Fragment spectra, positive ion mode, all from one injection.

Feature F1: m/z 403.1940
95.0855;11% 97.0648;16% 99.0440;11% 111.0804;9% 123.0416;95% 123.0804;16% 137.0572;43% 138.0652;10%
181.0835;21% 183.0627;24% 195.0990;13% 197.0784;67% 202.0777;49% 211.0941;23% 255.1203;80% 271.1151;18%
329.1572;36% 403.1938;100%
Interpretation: Best ion formula, uncertain: C17H32NaO9+. Estimated probability 0.64. Retention 8.0 min.
Peaks: m/z 95.0855 C7H11+; m/z 97.0648 C6H9O+; m/z 99.0440 C5H7O2+; m/z 111.0804 C7H11O+; m/z 123.0416 C5H8NaO2+; m/z 137.0572 C6H10NaO2+; m/z 181.0835 C8H14NaO3+; m/z 183.0627 C7H12NaO4+; m/z 195.0990 C9H16NaO3+; m/z 197.0784 C8H14NaO4+; m/z 211.0941 C9H16NaO4+; m/z 255.1203 C11H20NaO5+; m/z 271.1151 C11H20NaO6+; m/z 329.1572 C14H26NaO7+ (C3H6O2 lost); m/z 403.1938 C17H32NaO9+ precursor

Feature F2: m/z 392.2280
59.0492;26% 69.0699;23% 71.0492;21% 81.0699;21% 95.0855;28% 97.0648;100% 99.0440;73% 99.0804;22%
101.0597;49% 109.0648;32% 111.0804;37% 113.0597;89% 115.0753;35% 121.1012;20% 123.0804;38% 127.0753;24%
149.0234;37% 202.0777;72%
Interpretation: Ion C18H34NO8+, likely [M+NH4]+ of C18H30O8; structure open. Estimated probability 0.82. Retention 8.0 min.
Peaks: m/z 59.0492 C3H7O+; m/z 69.0699 C5H9+; m/z 71.0492 C4H7O+; m/z 81.0699 C6H9+; m/z 95.0855 C7H11+; m/z 97.0648 C6H9O+; m/z 99.0440 C5H7O2+; m/z 99.0804 C6H11O+; m/z 101.0597 C5H9O2+; m/z 109.0648 C7H9O+; m/z 111.0804 C7H11O+; m/z 113.0597 C6H9O2+; m/z 115.0753 C6H11O2+; m/z 127.0753 C7H11O2+; m/z 149.0234 C8H5O3+

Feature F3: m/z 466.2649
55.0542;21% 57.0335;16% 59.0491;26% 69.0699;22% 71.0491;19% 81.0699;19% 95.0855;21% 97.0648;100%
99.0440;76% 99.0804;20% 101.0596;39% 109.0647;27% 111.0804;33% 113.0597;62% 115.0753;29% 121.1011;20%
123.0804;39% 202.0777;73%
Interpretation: Ion C21H40NO10+, likely [M+NH4]+ of C21H36O10; structure open. Estimated probability 0.89. Retention 8.0 min.
Peaks: m/z 55.0542 C4H7+; m/z 57.0335 C3H5O+; m/z 59.0491 C3H7O+; m/z 69.0699 C5H9+; m/z 71.0491 C4H7O+; m/z 81.0699 C6H9+; m/z 95.0855 C7H11+; m/z 97.0648 C6H9O+; m/z 99.0440 C5H7O2+; m/z 99.0804 C6H11O+; m/z 101.0596 C5H9O2+; m/z 109.0647 C7H9O+; m/z 111.0804 C7H11O+; m/z 113.0597 C6H9O2+; m/z 115.0753 C6H11O2+

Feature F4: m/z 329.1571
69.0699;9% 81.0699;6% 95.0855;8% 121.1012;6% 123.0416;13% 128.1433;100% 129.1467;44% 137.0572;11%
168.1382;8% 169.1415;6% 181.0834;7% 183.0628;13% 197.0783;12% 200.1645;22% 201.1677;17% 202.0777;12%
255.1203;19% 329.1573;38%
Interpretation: Best ion formula, uncertain: C14H26NaO7+. This scan alone may not settle the call. Some main peaks are unassigned, so the spectrum may be mixed. Retention 8.1 min.

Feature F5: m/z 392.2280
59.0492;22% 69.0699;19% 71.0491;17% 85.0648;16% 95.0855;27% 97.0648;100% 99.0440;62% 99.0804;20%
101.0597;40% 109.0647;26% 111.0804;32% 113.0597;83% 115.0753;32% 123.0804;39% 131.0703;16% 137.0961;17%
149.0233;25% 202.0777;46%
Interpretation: Ion C18H34NO8+, likely [M+NH4]+ of C18H30O8; structure open. Estimated probability 0.82. Retention 8.1 min.
Peaks: m/z 59.0492 C3H7O+; m/z 69.0699 C5H9+; m/z 71.0491 C4H7O+; m/z 85.0648 C5H9O+; m/z 95.0855 C7H11+; m/z 97.0648 C6H9O+; m/z 99.0440 C5H7O2+; m/z 99.0804 C6H11O+; m/z 101.0597 C5H9O2+; m/z 109.0647 C7H9O+; m/z 111.0804 C7H11O+; m/z 113.0597 C6H9O2+; m/z 115.0753 C6H11O2+; m/z 131.0703 C6H11O3+; m/z 149.0233 C8H5O3+

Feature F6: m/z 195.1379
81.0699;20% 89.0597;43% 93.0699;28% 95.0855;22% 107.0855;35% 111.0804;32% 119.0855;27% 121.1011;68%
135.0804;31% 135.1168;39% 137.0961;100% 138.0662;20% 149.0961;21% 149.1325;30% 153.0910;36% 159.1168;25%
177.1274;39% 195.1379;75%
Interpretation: Ion C12H19O2+, likely [M+H]+ of C12H18O2; structure open. Estimated probability 0.87. Retention 8.1 min.
Peaks: m/z 81.0699 C6H9+; m/z 93.0699 C7H9+; m/z 95.0855 C7H11+; m/z 107.0855 C8H11+ (C4H8O2 lost); m/z 111.0804 C7H11O+ (C5H8O lost); m/z 119.0855 C9H11+ (C3H8O2 lost); m/z 135.0804 C9H11O+ (C3H8O lost); m/z 135.1168 C10H15+ (C2H4O2 lost); m/z 149.0961 C10H13O+ (C2H6O lost); m/z 149.1325 C11H17+ (CH2O2 lost); m/z 153.0910 C9H13O2+ (C3H6 lost); m/z 159.1168 C12H15+ (2 H2O lost); m/z 177.1274 C12H17O+ (H2O lost); m/z 195.1379 C12H19O2+ precursor

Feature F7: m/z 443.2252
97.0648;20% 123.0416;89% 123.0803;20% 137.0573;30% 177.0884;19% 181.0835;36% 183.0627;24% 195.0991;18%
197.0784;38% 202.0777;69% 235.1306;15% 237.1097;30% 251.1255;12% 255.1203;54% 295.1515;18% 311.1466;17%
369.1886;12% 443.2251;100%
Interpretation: Ion C20H36NaO9+, likely [M+Na]+ of C20H36O9; structure open. Estimated probability 0.73. Retention 8.1 min.
Peaks: m/z 97.0648 C6H9O+; m/z 123.0416 C5H8NaO2+; m/z 137.0573 C6H10NaO2+; m/z 177.0884 C9H14NaO2+; m/z 181.0835 C8H14NaO3+; m/z 183.0627 C7H12NaO4+; m/z 195.0991 C9H16NaO3+; m/z 197.0784 C8H14NaO4+; m/z 235.1306 C12H20NaO3+; m/z 237.1097 C11H18NaO4+; m/z 251.1255 C12H20NaO4+; m/z 255.1203 C11H20NaO5+; m/z 295.1515 C14H24NaO5+; m/z 311.1466 C14H24NaO6+; m/z 369.1886 C17H30NaO7+ (C3H6O2 lost); m/z 443.2251 C20H36NaO9+ precursor

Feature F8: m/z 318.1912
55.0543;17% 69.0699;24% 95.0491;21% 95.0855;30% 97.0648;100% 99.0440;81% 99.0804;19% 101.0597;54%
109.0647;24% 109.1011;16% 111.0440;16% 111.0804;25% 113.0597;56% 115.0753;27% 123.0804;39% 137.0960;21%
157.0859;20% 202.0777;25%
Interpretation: Ion C15H28NO6+, likely [M+NH4]+ of C15H24O6; structure open. Estimated probability 0.89. Retention 8.2 min.
Peaks: m/z 55.0543 C4H7+; m/z 69.0699 C5H9+; m/z 95.0491 C6H7O+; m/z 95.0855 C7H11+; m/z 97.0648 C6H9O+; m/z 99.0440 C5H7O2+; m/z 99.0804 C6H11O+; m/z 101.0597 C5H9O2+; m/z 109.0647 C7H9O+; m/z 109.1011 C8H13+; m/z 111.0440 C6H7O2+; m/z 111.0804 C7H11O+; m/z 113.0597 C6H9O2+; m/z 115.0753 C6H11O2+; m/z 157.0859 C8H13O3+

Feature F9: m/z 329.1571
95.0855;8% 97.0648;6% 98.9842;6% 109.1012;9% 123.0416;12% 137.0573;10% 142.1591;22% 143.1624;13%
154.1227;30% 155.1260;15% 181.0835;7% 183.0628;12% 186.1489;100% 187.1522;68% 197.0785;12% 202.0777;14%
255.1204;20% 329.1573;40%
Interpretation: Best ion formula, uncertain: C14H26NaO7+. This scan alone may not settle the call. Some main peaks are unassigned, so the spectrum may be mixed. Retention 8.2 min.

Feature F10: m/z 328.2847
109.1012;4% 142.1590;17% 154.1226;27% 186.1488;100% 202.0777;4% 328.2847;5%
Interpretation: Best ion formula, uncertain: C19H38NO3+. Estimated probability 0.88. Retention 8.2 min.
Peaks: m/z 109.1012 C8H13+; m/z 142.1590 C9H20N+; m/z 154.1226 C9H16NO+; m/z 186.1488 C10H20NO2+; m/z 328.2847 C19H38NO3+ precursor

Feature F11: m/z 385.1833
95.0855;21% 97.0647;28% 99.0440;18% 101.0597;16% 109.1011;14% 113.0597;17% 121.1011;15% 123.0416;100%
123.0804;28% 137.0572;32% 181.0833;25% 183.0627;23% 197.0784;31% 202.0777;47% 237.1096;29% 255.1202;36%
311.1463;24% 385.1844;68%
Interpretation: Best ion formula, uncertain: C17H30NaO8+. Estimated probability 0.62. Retention 8.2 min.
Peaks: m/z 95.0855 C7H11+; m/z 97.0647 C6H9O+; m/z 99.0440 C5H7O2+; m/z 101.0597 C5H9O2+; m/z 109.1011 C8H13+; m/z 113.0597 C6H9O2+; m/z 123.0416 C5H8NaO2+; m/z 137.0572 C6H10NaO2+; m/z 181.0833 C8H14NaO3+; m/z 183.0627 C7H12NaO4+; m/z 197.0784 C8H14NaO4+; m/z 237.1096 C11H18NaO4+; m/z 255.1202 C11H20NaO5+; m/z 311.1463 C14H24NaO6+ (C3H6O2 lost); m/z 385.1844 C17H30NaO8+ precursor

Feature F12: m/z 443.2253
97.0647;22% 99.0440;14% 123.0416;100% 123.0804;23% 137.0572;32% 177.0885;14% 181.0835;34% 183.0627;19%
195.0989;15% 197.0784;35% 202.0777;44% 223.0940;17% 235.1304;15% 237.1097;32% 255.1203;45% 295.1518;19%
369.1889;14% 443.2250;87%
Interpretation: Ion C20H36NaO9+, likely [M+Na]+ of C20H36O9; structure open. Estimated probability 0.73. Retention 8.3 min.
Peaks: m/z 97.0647 C6H9O+; m/z 99.0440 C5H7O2+; m/z 123.0416 C5H8NaO2+; m/z 137.0572 C6H10NaO2+; m/z 177.0885 C9H14NaO2+; m/z 181.0835 C8H14NaO3+; m/z 183.0627 C7H12NaO4+; m/z 195.0989 C9H16NaO3+; m/z 197.0784 C8H14NaO4+; m/z 223.0940 C10H16NaO4+; m/z 235.1304 C12H20NaO3+; m/z 237.1097 C11H18NaO4+; m/z 255.1203 C11H20NaO5+; m/z 295.1518 C14H24NaO5+; m/z 369.1889 C17H30NaO7+ (C3H6O2 lost); m/z 443.2250 C20H36NaO9+ precursor

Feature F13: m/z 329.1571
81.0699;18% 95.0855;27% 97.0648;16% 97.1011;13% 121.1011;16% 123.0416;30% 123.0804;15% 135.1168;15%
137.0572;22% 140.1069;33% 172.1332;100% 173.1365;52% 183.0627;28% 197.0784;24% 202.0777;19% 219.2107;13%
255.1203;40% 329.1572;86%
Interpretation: Ion C14H26NaO7+, likely [M+Na]+ of C14H26O7; structure open. This scan alone may not settle the call. Estimated probability 0.76. Retention 8.3 min.
Peaks: m/z 81.0699 C6H9+; m/z 95.0855 C7H11+; m/z 97.0648 C6H9O+; m/z 97.1011 C7H13+; m/z 123.0416 C5H8NaO2+; m/z 135.1168 C10H15+; m/z 137.0572 C6H10NaO2+; m/z 183.0627 C7H12NaO4+; m/z 197.0784 C8H14NaO4+; m/z 255.1203 C11H20NaO5+ (C3H6O2 lost); m/z 329.1572 C14H26NaO7+ precursor

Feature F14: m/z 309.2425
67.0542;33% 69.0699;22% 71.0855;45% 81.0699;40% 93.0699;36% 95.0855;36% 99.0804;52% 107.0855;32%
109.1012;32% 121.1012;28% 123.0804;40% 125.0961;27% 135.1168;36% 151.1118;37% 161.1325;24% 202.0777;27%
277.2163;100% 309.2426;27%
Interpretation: A weak lead: FA 18:3;O methyl ester, C19H32O3, [M+H]+. Estimated probability 0.62. Retention 8.3 min.
Peaks: m/z 67.0542 C5H7+; m/z 69.0699 C5H9+; m/z 71.0855 C5H11+; m/z 81.0699 C6H9+; m/z 93.0699 C7H9+; m/z 95.0855 C7H11+; m/z 99.0804 C6H11O+; m/z 107.0855 C8H11+; m/z 109.1012 C8H13+; m/z 135.1168 C10H15+; m/z 151.1118 C10H15O+; m/z 161.1325 C12H17+; m/z 277.2163 C18H29O2+ (CH4O lost); m/z 309.2426 C19H33O3+ precursor

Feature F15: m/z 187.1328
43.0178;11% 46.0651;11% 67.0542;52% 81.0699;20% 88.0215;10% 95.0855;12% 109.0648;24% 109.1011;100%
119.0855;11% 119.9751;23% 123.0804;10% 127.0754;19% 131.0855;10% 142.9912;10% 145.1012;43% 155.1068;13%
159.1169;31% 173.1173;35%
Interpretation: Ion C10H19O3+, likely [M+H]+ of C10H18O3; structure open. Estimated probability 0.78. Retention 8.3 min.
Peaks: m/z 43.0178 C2H3O+; m/z 67.0542 C5H7+; m/z 81.0699 C6H9+; m/z 95.0855 C7H11+ (C3H8O3 lost); m/z 109.0648 C7H9O+ (C3H10O2 lost); m/z 109.1011 C8H13+ (C2H6O3 lost); m/z 119.0855 C9H11+ (CH8O3 lost); m/z 127.0754 C7H11O2+ (C3H8O lost); m/z 155.1068 C9H15O2+ (CH4O lost); m/z 173.1173 C9H17O3+ (CH2 lost)

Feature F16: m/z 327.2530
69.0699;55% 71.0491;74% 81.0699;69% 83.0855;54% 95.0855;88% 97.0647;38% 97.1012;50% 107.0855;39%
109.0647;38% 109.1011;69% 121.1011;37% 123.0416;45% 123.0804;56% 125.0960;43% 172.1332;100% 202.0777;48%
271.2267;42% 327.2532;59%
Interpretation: Ion C19H35O4+, likely [M+H]+ of C19H34O4; structure open. Estimated probability 0.79. Retention 8.3 min.
Possible structures for C19H34O4 [M+H]+ (probability): CCCCC(CC)CC1(CC)C=C(CC)C(CC(=O)OC)OO1 0.05; 4-hydroxy-5-methoxy-5-methyl-3-tridecylideneoxolan-2-one, CCCCCCCCCCCCC=C1C(=O)OC(C)(OC)C1O 0.03; none of these 0.92
Peaks: m/z 69.0699 C5H9+; m/z 71.0491 C4H7O+; m/z 81.0699 C6H9+; m/z 83.0855 C6H11+; m/z 95.0855 C7H11+; m/z 97.0647 C6H9O+; m/z 97.1012 C7H13+; m/z 107.0855 C8H11+; m/z 109.0647 C7H9O+; m/z 109.1011 C8H13+; m/z 271.2267 C16H31O3+ (C3H4O lost); m/z 327.2532 C19H35O4+ precursor

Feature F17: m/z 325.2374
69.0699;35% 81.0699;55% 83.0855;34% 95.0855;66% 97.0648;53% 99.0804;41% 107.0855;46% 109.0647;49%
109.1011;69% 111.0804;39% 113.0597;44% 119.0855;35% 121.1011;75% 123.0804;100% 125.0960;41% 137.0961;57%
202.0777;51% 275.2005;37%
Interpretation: Ion C19H33O4+, likely [M+H]+ of C19H32O4; structure open. Estimated probability 0.80. Retention 8.4 min.
Peaks: m/z 69.0699 C5H9+; m/z 81.0699 C6H9+; m/z 83.0855 C6H11+; m/z 95.0855 C7H11+; m/z 97.0648 C6H9O+; m/z 99.0804 C6H11O+; m/z 107.0855 C8H11+; m/z 109.0647 C7H9O+; m/z 109.1011 C8H13+; m/z 111.0804 C7H11O+; m/z 113.0597 C6H9O2+; m/z 119.0855 C9H11+; m/z 275.2005 C18H27O2+ (CH6O2 lost)

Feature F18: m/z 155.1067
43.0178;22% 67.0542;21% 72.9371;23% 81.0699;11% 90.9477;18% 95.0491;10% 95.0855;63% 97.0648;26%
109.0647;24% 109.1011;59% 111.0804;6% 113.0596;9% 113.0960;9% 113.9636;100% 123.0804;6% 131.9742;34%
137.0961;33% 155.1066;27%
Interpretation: The ion is C9H15O2+. Estimated probability 1.00. Retention 8.4 min.
Possible structures (probability): 5-pentyl-3H-furan-2-one, CCCCCC1=CCC(=O)O1 as [M+H]+ 0.09; 4-oxononanoic acid, CCCCCC(=O)CCC(=O)O as [M+H-H2O]+ 0.06; none of these 0.85
Peaks: m/z 43.0178 C2H3O+; m/z 67.0542 C5H7+ (C4H8O2 lost); m/z 81.0699 C6H9+ (C3H6O2 lost); m/z 95.0491 C6H7O+ (C3H8O lost); m/z 95.0855 C7H11+ (C2H4O2 lost); m/z 97.0648 C6H9O+ (C3H6O lost); m/z 109.0647 C7H9O+ (C2H6O lost); m/z 109.1011 C8H13+ (CH2O2 lost); m/z 111.0804 C7H11O+ (C2H4O lost); m/z 113.0596 C6H9O2+ (C3H6 lost); m/z 113.0960 C7H13O+ (C2H2O lost); m/z 155.1066 C9H15O2+ precursor

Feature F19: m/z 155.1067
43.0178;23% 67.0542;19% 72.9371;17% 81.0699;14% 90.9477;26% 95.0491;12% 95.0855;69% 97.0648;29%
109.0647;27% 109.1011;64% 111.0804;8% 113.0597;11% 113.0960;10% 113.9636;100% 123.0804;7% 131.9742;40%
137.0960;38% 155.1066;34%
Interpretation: Ion C9H15O2+, likely [M+H]+ of C9H14O2; structure open. Estimated probability 0.83. Retention 8.5 min.
Possible structures for C9H14O2 [M+H]+ (probability): 4-Oxo-2-nonenal, CCCCCC(=O)C=CC=O 0.10; 5-pentyl-3H-furan-2-one, CCCCCC1=CCC(=O)O1 0.10; 2-propan-2-ylcyclohexane-1,4-dione, CC(C)C1CC(=O)CCC1=O 0.03; none of these 0.77
Peaks: m/z 43.0178 C2H3O+; m/z 67.0542 C5H7+ (C4H8O2 lost); m/z 81.0699 C6H9+ (C3H6O2 lost); m/z 95.0491 C6H7O+ (C3H8O lost); m/z 95.0855 C7H11+ (C2H4O2 lost); m/z 97.0648 C6H9O+ (C3H6O lost); m/z 109.0647 C7H9O+ (C2H6O lost); m/z 109.1011 C8H13+ (CH2O2 lost); m/z 111.0804 C7H11O+ (C2H4O lost); m/z 113.0597 C6H9O2+ (C3H6 lost); m/z 113.0960 C7H13O+ (C2H2O lost); m/z 155.1066 C9H15O2+ precursor

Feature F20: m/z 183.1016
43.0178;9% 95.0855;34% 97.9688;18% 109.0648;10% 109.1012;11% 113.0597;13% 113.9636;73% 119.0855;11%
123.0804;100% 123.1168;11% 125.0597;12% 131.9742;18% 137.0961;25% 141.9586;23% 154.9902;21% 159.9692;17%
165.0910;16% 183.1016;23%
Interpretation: Ion C10H15O3+, likely [M+H]+ of C10H14O3; structure open. Estimated probability 0.85. Retention 8.5 min.
Peaks: m/z 43.0178 C2H3O+; m/z 95.0855 C7H11+ (C3H4O3 lost); m/z 109.0648 C7H9O+ (C3H6O2 lost); m/z 109.1012 C8H13+ (C2H2O3 lost); m/z 113.0597 C6H9O2+ (C4H6O lost); m/z 119.0855 C9H11+ (CH2O2 + H2O lost); m/z 125.0597 C7H9O2+ (C3H6O lost); m/z 165.0910 C10H13O2+ (H2O lost); m/z 183.1016 C10H15O3+ precursor

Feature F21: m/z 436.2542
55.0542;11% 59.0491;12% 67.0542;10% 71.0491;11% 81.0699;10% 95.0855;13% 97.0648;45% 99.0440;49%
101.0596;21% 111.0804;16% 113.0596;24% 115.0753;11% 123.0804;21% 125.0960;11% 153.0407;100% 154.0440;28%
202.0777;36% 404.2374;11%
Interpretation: Ion C20H38NO9+, likely [M+NH4]+ of C20H34O9; structure open. Estimated probability 0.89. Retention 8.5 min.
Peaks: m/z 55.0542 C4H7+; m/z 59.0491 C3H7O+; m/z 67.0542 C5H7+; m/z 71.0491 C4H7O+; m/z 81.0699 C6H9+; m/z 95.0855 C7H11+; m/z 97.0648 C6H9O+; m/z 99.0440 C5H7O2+; m/z 101.0596 C5H9O2+; m/z 111.0804 C7H11O+; m/z 113.0596 C6H9O2+; m/z 115.0753 C6H11O2+

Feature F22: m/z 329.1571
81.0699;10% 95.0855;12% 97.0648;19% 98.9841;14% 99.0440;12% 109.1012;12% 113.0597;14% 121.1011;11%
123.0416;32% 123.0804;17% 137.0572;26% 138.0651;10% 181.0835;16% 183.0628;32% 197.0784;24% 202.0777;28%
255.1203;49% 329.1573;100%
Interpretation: Ion C14H26NaO7+, likely [M+Na]+ of C14H26O7; structure open. Estimated probability 0.80. Retention 8.6 min.
Peaks: m/z 81.0699 C6H9+; m/z 95.0855 C7H11+; m/z 97.0648 C6H9O+; m/z 99.0440 C5H7O2+; m/z 109.1012 C8H13+; m/z 113.0597 C6H9O2+; m/z 123.0416 C5H8NaO2+; m/z 137.0572 C6H10NaO2+; m/z 181.0835 C8H14NaO3+; m/z 183.0628 C7H12NaO4+; m/z 197.0784 C8H14NaO4+; m/z 255.1203 C11H20NaO5+ (C3H6O2 lost); m/z 329.1573 C14H26NaO7+ precursor

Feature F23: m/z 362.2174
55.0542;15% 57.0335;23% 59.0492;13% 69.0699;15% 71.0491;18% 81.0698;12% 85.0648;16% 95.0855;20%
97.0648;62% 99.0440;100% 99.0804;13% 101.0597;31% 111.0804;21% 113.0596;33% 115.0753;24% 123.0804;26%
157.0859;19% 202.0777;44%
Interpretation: Best ion formula, uncertain: C17H32NO7+. Estimated probability 0.63. Retention 8.6 min.
Possible structures for C17H28O7 [M+NH4]+ (probability): Monic acid A, CC(=CC(=O)O)CC1OCC(CC2OC2C(C)C(C)O)C(O)C1O 0.15; CC(=CC(=O)O)C(O)C1OCC(CC=CC(C)C(C)O)C(O)C1O 0.05; none of these 0.80
Peaks: m/z 55.0542 C4H7+; m/z 57.0335 C3H5O+; m/z 59.0492 C3H7O+; m/z 69.0699 C5H9+; m/z 71.0491 C4H7O+; m/z 81.0698 C6H9+; m/z 85.0648 C5H9O+; m/z 95.0855 C7H11+; m/z 97.0648 C6H9O+; m/z 99.0440 C5H7O2+; m/z 99.0804 C6H11O+; m/z 101.0597 C5H9O2+; m/z 111.0804 C7H11O+; m/z 113.0596 C6H9O2+; m/z 115.0753 C6H11O2+; m/z 157.0859 C8H13O3+

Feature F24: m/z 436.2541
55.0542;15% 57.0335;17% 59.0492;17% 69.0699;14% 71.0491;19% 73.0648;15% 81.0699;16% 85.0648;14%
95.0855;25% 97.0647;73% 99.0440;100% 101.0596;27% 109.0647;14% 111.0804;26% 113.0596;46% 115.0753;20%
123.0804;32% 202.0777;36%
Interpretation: Ion C20H38NO9+, likely [M+NH4]+ of C20H34O9; structure open. Estimated probability 0.85. Retention 8.6 min.
Peaks: m/z 55.0542 C4H7+; m/z 57.0335 C3H5O+; m/z 59.0492 C3H7O+; m/z 69.0699 C5H9+; m/z 71.0491 C4H7O+; m/z 73.0648 C4H9O+; m/z 81.0699 C6H9+; m/z 85.0648 C5H9O+; m/z 95.0855 C7H11+; m/z 97.0647 C6H9O+; m/z 99.0440 C5H7O2+; m/z 101.0596 C5H9O2+; m/z 109.0647 C7H9O+; m/z 111.0804 C7H11O+; m/z 113.0596 C6H9O2+; m/z 115.0753 C6H11O2+

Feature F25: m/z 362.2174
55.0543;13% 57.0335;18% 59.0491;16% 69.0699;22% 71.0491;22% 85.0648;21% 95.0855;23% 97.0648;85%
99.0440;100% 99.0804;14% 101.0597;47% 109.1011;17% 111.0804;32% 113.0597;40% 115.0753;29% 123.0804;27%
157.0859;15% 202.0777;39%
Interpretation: Best ion formula, uncertain: C17H32NO7+. Estimated probability 0.81. Retention 8.7 min.
Peaks: m/z 55.0543 C4H7+; m/z 57.0335 C3H5O+; m/z 59.0491 C3H7O+; m/z 69.0699 C5H9+; m/z 71.0491 C4H7O+; m/z 85.0648 C5H9O+; m/z 95.0855 C7H11+; m/z 97.0648 C6H9O+; m/z 99.0440 C5H7O2+; m/z 99.0804 C6H11O+; m/z 101.0597 C5H9O2+; m/z 109.1011 C8H13+; m/z 111.0804 C7H11O+; m/z 113.0597 C6H9O2+; m/z 115.0753 C6H11O2+; m/z 157.0859 C8H13O3+

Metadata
Source given for the study: environmental samples
Study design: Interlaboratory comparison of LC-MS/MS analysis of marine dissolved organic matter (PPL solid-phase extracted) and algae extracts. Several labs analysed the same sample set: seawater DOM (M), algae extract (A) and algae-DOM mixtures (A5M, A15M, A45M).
Sample: material: algae extract; extract: PPL solid-phase extraction; method: laboratory 19
Study: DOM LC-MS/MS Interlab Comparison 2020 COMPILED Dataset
